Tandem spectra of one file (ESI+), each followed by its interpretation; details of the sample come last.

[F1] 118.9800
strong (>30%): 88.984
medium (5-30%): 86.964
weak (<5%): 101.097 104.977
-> Reads as inorganic or metal-containing ion. (p = 0.65). It comes off at 10.1 min.

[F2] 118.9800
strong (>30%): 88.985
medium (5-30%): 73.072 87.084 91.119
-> Reads as inorganic or metal-containing ion. This scan alone may not settle the call. (p = 0.78). It comes off at 10.0 min.

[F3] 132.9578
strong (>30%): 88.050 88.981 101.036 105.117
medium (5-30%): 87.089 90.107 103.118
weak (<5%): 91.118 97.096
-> Reads as inorganic or metal-containing ion. This scan alone may not settle the call. (p = 0.74). It comes off at 10.0 min.

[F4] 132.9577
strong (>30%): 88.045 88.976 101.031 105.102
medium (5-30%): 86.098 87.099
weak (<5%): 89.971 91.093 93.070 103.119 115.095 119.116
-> Reads as inorganic or metal-containing ion. This scan alone may not settle the call. (p = 0.75). It comes off at 10.1 min.

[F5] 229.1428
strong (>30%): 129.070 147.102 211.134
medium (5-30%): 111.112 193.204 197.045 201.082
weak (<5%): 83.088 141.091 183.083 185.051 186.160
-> Best ion formula, uncertain: C12H21O4+. This scan alone may not settle the call. (p = 0.72). It comes off at 10.0 min.
Peak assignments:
129.070 C10H9+ loss of C2H12O4
141.091 C8H13O2+ loss of C4H8O2
147.102 C7H15O3+ loss of C5H6O
211.134 C12H19O3+ loss of H2O

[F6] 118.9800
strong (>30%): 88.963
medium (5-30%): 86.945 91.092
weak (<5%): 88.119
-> Reads as inorganic or metal-containing ion. This scan alone may not settle the call. (p = 0.78). It comes off at 10.1 min.

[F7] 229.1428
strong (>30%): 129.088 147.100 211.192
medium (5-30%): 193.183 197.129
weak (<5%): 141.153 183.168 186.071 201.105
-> Best ion formula, uncertain: C12H21O4+. This scan alone may not settle the call. Some main peaks are unassigned, so the spectrum may be mixed. It comes off at 10.1 min.

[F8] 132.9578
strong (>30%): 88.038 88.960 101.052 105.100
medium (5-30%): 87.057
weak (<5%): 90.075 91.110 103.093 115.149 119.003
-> Reads as inorganic or metal-containing ion. This scan alone may not settle the call. (p = 0.72). It comes off at 10.0 min.

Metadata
Species: Homo sapiens
MS platform: LTQ Orbitrap Velos (Thermo Scientific)
Material: maternal plasma
Title: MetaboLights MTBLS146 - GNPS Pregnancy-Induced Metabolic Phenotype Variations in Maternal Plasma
